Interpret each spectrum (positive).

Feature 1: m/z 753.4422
strong (>30%): 111.081 [C7H11O+] 369.204 387.216 [C23H31O5+] 481.295 499.305 [C30H43O6+] 661.357
medium (5-30%): 139.075 [C8H11O2+] 189.128 [C13H17O+] 421.274 463.283
-> Ion C40H65O13+, likely [M+H]+ of C40H64O13; structure open. Likely class: Steroids and steroid derivatives. Estimated probability 0.80. tR 393 s.

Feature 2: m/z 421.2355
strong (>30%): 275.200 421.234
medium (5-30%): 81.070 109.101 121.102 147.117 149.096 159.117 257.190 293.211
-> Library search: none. Formula candidates: C20H38O7P+ 0.76; C25H34NaO4+ 0.15. Top candidate: [M+H]+ of C20H37O7P. Assuming C20H38O7P+: assigned ions: 293.211 C18H29O3+, 275.200 C18H27O2+, 257.190 C18H25O+, 159.117 C12H15+, 149.096 C10H13O+, 147.117 C11H15+, 121.102 C9H13+, 109.101 C8H13+, 81.070 C6H9+. tR 412 s.

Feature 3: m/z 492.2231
strong (>30%): 149.023 [C8H5O3+] 149.060 [C9H9O2+] 193.086 [C11H13O3+]
medium (5-30%): 89.060 [C4H9O2+] 237.075 [C12H13O5+] 341.103
weak (<5%): 94.857 105.034 [C7H5O+] 297.278 349.663
-> Ion C25H34NO9+, likely [M+NH4]+ of C25H30O9; structure open. Estimated probability 0.78. tR 429 s.

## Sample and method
Organism or sample type: Phormium tenax
MS platform: Orbitrap Fusion
Sample metadata: setting: botanical garden, adult live plants; material: leaf
Dataset: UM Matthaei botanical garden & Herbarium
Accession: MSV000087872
